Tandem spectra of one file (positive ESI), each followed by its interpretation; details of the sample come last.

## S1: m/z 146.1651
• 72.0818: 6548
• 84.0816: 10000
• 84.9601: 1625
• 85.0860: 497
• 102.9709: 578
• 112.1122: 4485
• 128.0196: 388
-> spermidine, NCCCCNCCCN; C7H19N3, [M+H]+. No standard was run. Much of the strong signal is not assigned to this ion. RT = 12 s

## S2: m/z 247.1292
• 70.0660: 8184 C4H8N+
• 72.0814: 3171 C4H10N+
• 83.0607: 1598 C4H7N2+
• 84.0443: 6646 C4H6NO+
• 84.0820: 1683 C5H10N+
• 85.0284: 3403 C4H5O2+
• 86.0968: 10000 C5H12N+
• 103.0545: 2323 C8H7+
• 110.0722: 2366
• 112.0859: 1805
• 113.0347: 4243 C4H5N2O2+
• 116.0697: 3513 C5H10NO2+
• 118.0855: 1902 C5H12NO2+
• 120.0812: 4739
• 127.0862: 6714 C6H11N2O+
• 129.1026: 1683
• 130.0488: 2366 C5H8NO3+
• 130.0914: 1482
• 138.0904: 1824 C8H12NO+
• 140.0820: 1506
• 148.0602: 2134 C5H10NO4+ (loss of C5H9NO)
• 155.0813: 1842 C7H11N2O2+ (loss of C3H8O3)
• 158.0923: 3135
• 175.1183: 6812
• 183.1138: 2164 C9H15N2O2+ (loss of CH2O2 + H2O)
• 213.1233: 1207
• 215.1149: 1177
• 228.1319: 1890
-> Ion C10H19N2O5+, likely [M+H]+ of C10H18N2O5; structure open. A better scan would help confirm this. (p = 0.86). RT = 20 s.
Ranked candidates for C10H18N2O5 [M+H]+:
  gamma-glutamylvaline, CC(C)C(NC(=O)CCC(N)C(=O)O)C(=O)O: 0.36
  2-amino-5-[[(1S)-1-carboxybutyl]amino]-5-oxopentanoic acid, CCCC(NC(=O)CCC(N)C(=O)O)C(=O)O: 0.04
  other: 0.60

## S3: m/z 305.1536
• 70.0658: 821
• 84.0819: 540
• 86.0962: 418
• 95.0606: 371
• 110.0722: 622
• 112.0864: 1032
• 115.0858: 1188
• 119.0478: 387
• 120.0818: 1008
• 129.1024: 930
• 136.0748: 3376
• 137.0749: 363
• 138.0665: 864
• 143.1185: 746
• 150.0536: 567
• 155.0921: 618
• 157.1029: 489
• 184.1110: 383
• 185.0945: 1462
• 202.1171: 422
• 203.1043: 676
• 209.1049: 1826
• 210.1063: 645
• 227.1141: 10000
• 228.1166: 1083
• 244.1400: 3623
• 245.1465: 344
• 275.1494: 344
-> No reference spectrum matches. Formula candidates: C10H21N6O5+ (score 0.10, explains 92%). By mass alone: 115.0858 C5H11N2O+, 84.0819 C5H10N+, 70.0658 C4H8N+. RT = 29 s

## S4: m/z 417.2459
• 70.0657: 883 C4H8N+
• 112.0869: 2245 C5H10N3+
• 115.0857: 390 C5H11N2O+
• 120.0803: 331
• 129.1022: 395
• 132.1035: 514 C6H14NO2+
• 140.0796: 608
• 157.1068: 799 C6H13N4O+
• 175.1192: 1050 C6H15N4O2+
• 197.1290: 874 C10H17N2O2+
• 198.1250: 355
• 199.1065: 1343 C9H15N2O3+
• 226.1190: 708 C10H16N3O3+
• 227.1057: 540
• 241.1295: 5879 C10H17N4O3+
• 242.1309: 783
• 243.1323: 1271
• 244.1271: 472
• 252.0973: 356
• 258.1529: 545 C10H20N5O3+
• 269.1251: 674
• 286.1494: 797 C11H20N5O4+
• 287.1359: 2524
• 304.1618: 6665
• 305.1667: 1178
• 400.2196: 3047 C17H30N5O6+ (loss of NH3)
• 401.2213: 760
• 417.2455: 10000 C17H33N6O6+ precursor
-> Tentatively Arg-Glu-Ile, CCC(C)C(NC(=O)C(CCC(=O)O)NC(=O)C(N)CCCN=C(N)N)C(=O)O or a related isomer (C17H32N6O6, [M+H]+). (p = 0.51). RT = 30 s.
Ranked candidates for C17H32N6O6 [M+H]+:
  Arg-Glu-Ile, CCC(C)C(NC(=O)C(CCC(=O)O)NC(=O)C(N)CCCN=C(N)N)C(=O)O: 0.16
  Arg-Glu-Leu, CC(C)CC(NC(=O)C(CCC(=O)O)NC(=O)C(N)CCCN=C(N)N)C(=O)O: 0.10
  other: 0.74

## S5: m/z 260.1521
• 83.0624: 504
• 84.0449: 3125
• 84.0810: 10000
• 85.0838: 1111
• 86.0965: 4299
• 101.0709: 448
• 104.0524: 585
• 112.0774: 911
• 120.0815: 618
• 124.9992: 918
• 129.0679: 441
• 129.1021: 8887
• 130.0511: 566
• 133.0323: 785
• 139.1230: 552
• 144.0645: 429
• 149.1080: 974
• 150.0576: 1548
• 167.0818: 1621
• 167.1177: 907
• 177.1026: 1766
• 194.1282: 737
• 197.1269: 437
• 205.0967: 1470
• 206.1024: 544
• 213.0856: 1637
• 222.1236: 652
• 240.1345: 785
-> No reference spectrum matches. Formula: undetermined. By mass alone: 86.0965 C5H12N+, 84.0810 C5H10N+, 84.0449 C4H6NO+. RT = 32 s

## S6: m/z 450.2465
• 70.0664: 541 C4H8N+
• 112.0868: 2314 C5H10N3+
• 115.0871: 709 C5H11N2O+
• 120.0804: 462
• 140.0815: 951 C6H10N3O+
• 150.0583: 389
• 157.1084: 3901 C6H13N4O+
• 166.0865: 1125 C9H12NO2+
• 175.1198: 572 C6H15N4O2+
• 191.0809: 608 C10H11N2O2+
• 226.1189: 369 C10H16N3O3+
• 231.1118: 742 C13H15N2O2+
• 240.1455: 2905 C10H18N5O2+
• 241.1496: 396
• 249.1261: 516
• 257.1715: 514
• 268.1411: 621
• 276.1340: 1401 C14H18N3O3+
• 277.1181: 1322 C14H17N2O4+
• 285.1674: 1137
• 286.1517: 3066
• 287.1546: 458
• 303.1777: 4788
• 304.1801: 736
• 416.1938: 626
• 433.2201: 3306 C20H29N6O5+ (loss of NH3)
• 434.2203: 986
• 450.2469: 10000 C20H32N7O5+ precursor
-> Likely Arg-Gln-Phe, NC(=O)CCC(NC(=O)C(N)CCCN=C(N)N)C(=O)NC(Cc1ccccc1)C(=O)O or a close isomer (C20H31N7O5, [M+H]+). Likely class: Polypeptides. (p = 0.75). RT = 33 s.
Ranked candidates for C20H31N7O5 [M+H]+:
  Arg-Gln-Phe, NC(=O)CCC(NC(=O)C(N)CCCN=C(N)N)C(=O)NC(Cc1ccccc1)C(=O)O: 0.75
  other: 0.25

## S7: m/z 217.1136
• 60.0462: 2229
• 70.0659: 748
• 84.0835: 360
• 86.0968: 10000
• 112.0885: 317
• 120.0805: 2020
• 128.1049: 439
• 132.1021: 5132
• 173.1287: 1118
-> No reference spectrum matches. Formula: undetermined. By mass alone: 86.0968 C5H12N+, 70.0659 C4H8N+. RT = 33 s

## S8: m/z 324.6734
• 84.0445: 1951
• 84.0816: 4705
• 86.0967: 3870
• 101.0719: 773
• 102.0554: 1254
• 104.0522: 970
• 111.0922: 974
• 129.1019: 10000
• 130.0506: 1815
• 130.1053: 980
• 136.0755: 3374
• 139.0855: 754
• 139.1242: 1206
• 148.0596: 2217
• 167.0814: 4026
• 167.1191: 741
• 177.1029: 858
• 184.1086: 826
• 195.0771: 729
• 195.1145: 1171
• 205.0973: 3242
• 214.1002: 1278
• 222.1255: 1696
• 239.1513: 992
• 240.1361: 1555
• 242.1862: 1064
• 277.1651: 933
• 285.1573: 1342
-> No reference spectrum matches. Formula: undetermined. By mass alone: 111.0922 C6H11N2+, 102.0554 C4H8NO2+, 101.0719 C4H9N2O+, 86.0967 C5H12N+, 84.0816 C5H10N+. RT = 36 s

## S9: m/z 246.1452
• 69.0711: 307
• 70.0300: 403 C3H4NO+
• 70.0656: 726 C4H8N+
• 72.0818: 803 C4H10N+
• 84.0816: 389
• 85.0414: 439
• 86.0975: 1387 C5H12N+
• 87.0557: 616 C3H7N2O+
• 98.0234: 906 C4H4NO2+
• 104.0527: 475
• 110.0238: 5815 C5H4NO2+
• 110.0714: 353
• 113.1068: 5537 C6H13N2+
• 114.1110: 356
• 116.0701: 915 C5H10NO2+
• 124.0396: 1433 C6H6NO2+
• 133.0332: 352
• 138.0928: 512 C8H12NO+
• 141.1022: 10000 C7H13N2O+
• 142.1052: 409
• 150.0590: 341
• 155.1175: 552 C8H15N2O+ (loss of C2H5NO3)
• 166.0859: 2817 C9H12NO2+ (loss of CH8N2O2)
• 187.1074: 1179 C8H15N2O3+ (loss of C2H5NO)
• 199.1066: 323
• 212.0934: 717
-> Tentatively Asn-Leu, CC(C)CC(NC(=O)C(N)CC(N)=O)C(=O)O or a related isomer (C10H19N3O4, [M+H]+). (p = 0.64). RT = 37 s.
Ranked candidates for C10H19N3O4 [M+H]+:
  Asn-Leu, CC(C)CC(NC(=O)C(N)CC(N)=O)C(=O)O: 0.64
  Asparaginyl-Isoleucine, CCC(C)C(NC(=O)C(N)CC(N)=O)C(=O)O: 0.04
  other: 0.32

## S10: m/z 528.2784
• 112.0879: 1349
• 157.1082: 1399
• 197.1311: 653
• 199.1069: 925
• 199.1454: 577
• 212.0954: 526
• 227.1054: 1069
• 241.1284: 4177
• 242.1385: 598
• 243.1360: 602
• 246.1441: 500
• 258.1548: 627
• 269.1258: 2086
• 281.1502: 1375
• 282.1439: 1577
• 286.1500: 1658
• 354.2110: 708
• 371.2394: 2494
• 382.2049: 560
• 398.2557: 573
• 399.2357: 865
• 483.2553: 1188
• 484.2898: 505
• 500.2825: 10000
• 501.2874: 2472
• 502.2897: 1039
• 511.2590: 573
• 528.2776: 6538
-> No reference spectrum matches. Formula candidates: C26H42NO10+ (score 0.27, explains 83%). Mass differences fit CO to 500.2825, CH3NO to 483.2553. RT = 37 s

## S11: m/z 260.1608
• 83.0610: 4192 C4H7N2+
• 84.0450: 10000 C4H6NO+
• 85.0480: 404
• 86.0969: 6279 C5H12N+
• 101.0710: 1096 C4H9N2O+
• 129.0659: 843 C5H9N2O2+
• 132.1018: 4890 C6H14NO2+
• 133.1052: 305
• 141.0662: 349
• 152.1070: 507 C9H14NO+
• 196.1445: 2147 C10H18N3O+ (loss of CH2O2 + H2O)
• 197.1286: 3313 C10H17N2O2+ (loss of CH5NO2)
• 242.1503: 4666 C11H20N3O3+ (loss of H2O)
• 243.1351: 624 C11H19N2O4+ (loss of NH3)
-> Tentatively Gln-Leu, CC(C)CC(NC(=O)C(N)CCC(N)=O)C(=O)O or a related isomer (C11H21N3O4, [M+H]+). (p = 0.55). RT = 38 s.
Ranked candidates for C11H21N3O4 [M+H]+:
  Gln-Leu, CC(C)CC(NC(=O)C(N)CCC(N)=O)C(=O)O: 0.55
  Gln-Ile, CCC(C)C(NC(=O)C(N)CCC(N)=O)C(=O)O: 0.05
  other: 0.40

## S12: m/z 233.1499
• 74.0608: 10000 C3H8NO+
• 75.0640: 337
• 84.0455: 649 C4H6NO+
• 85.0287: 2102 C4H5O2+
• 86.0337: 325
• 86.0971: 8452 C5H12N+
• 87.0997: 670
• 103.0550: 383
• 120.0808: 3008
• 124.1109: 335
• 126.1281: 510 C8H16N+
• 132.1021: 5684 C6H14NO2+
• 133.1052: 314
• 141.1401: 416 C8H17N2+ (loss of C2H4O4)
• 142.1222: 1627 C8H16NO+ (loss of C2H5NO3)
• 169.1348: 745 C9H17N2O+ (loss of CH2O2 + H2O)
• 187.1445: 1653 C9H19N2O2+ (loss of CH2O2)
-> Tentatively Threonylleucine, CC(C)CC(NC(=O)C(N)C(C)O)C(=O)O or a related isomer (C10H20N2O4, [M+H]+). (p = 0.51). RT = 39 s.
Ranked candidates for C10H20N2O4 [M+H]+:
  Threonylleucine, CC(C)CC(NC(=O)C(N)C(C)O)C(=O)O: 0.51
  Thr-Ile, CCC(C)C(NC(=O)C(N)C(C)O)C(=O)O: 0.07
  other: 0.42

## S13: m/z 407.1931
• 70.0658: 2300 C4H8N+
• 83.0610: 526 C4H7N2+
• 84.0449: 986 C4H6NO+
• 101.0715: 1464 C4H9N2O+
• 115.0867: 5557 C5H11N2O+
• 116.0901: 476
• 129.0662: 823 C5H9N2O2+
• 136.0753: 4722 C8H10NO+
• 153.1033: 598 C8H13N2O+
• 157.0616: 414 C6H9N2O3+
• 165.0546: 1847 C9H9O3+
• 182.0813: 4963 C9H12NO3+
• 183.0835: 621
• 198.1238: 3921 C9H16N3O2+
• 199.1271: 562
• 202.0885: 460
• 226.1184: 3616 C10H16N3O3+
• 227.1197: 418
• 246.1207: 537
• 247.1074: 5010 C13H15N2O3+
• 248.1014: 715 C12H14N3O3+
• 275.1025: 358
• 292.1298: 10000 C14H18N3O4+
• 293.1147: 5854 C14H17N2O5+
• 294.1159: 814
• 310.1400: 1437 C14H20N3O5+ (loss of C5H7NO)
• 390.1673: 956 C19H24N3O6+ (loss of NH3)
• 407.1921: 1079 C19H27N4O6+ precursor
-> Likely Pro-Gln-Tyr, NC(=O)CCC(NC(=O)C1CCCN1)C(=O)NC(Cc1ccc(O)cc1)C(=O)O or a close isomer (C19H26N4O6, [M+H]+). (p = 0.79). RT = 43 s.
Ranked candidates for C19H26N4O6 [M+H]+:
  Pro-Gln-Tyr, NC(=O)CCC(NC(=O)C1CCCN1)C(=O)NC(Cc1ccc(O)cc1)C(=O)O: 0.79
  other: 0.21

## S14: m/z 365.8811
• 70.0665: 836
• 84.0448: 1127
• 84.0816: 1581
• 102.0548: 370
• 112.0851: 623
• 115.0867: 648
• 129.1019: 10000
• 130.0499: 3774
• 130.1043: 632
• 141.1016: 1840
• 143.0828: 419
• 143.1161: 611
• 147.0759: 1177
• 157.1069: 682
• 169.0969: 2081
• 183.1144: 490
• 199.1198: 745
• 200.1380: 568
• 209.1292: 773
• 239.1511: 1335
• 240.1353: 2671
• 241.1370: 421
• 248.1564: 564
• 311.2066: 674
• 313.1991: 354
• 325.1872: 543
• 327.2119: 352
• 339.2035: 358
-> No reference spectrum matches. Formula: undetermined. By mass alone: 115.0867 C5H11N2O+, 84.0816 C5H10N+, 84.0448 C4H6NO+, 70.0665 C4H8N+. RT = 48 s

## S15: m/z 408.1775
• 70.0666: 1696 C4H8N+
• 91.0543: 543 C7H7+
• 119.0497: 557 C8H7O+
• 120.0803: 525
• 129.1024: 587
• 136.0754: 5874 C8H10NO+
• 137.0753: 540
• 147.0433: 395
• 227.1095: 372
• 233.1283: 460 C13H17N2O2+
• 245.1134: 10000 C10H17N2O5+
• 246.1177: 994
• 292.1271: 372
• 408.1771: 439 C19H26N3O7+ precursor
-> Likely Tyr-Pro-Glu, NC(Cc1ccc(O)cc1)C(=O)N1CCCC1C(=O)NC(CCC(=O)O)C(=O)O or a close isomer (C19H25N3O7, [M+H]+). (p = 0.74). RT = 49 s.
Ranked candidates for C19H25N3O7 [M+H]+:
  Tyr-Pro-Glu, NC(Cc1ccc(O)cc1)C(=O)N1CCCC1C(=O)NC(CCC(=O)O)C(=O)O: 0.74
  other: 0.26

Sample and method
Organism: Mus musculus
Acquired on: impact
Method: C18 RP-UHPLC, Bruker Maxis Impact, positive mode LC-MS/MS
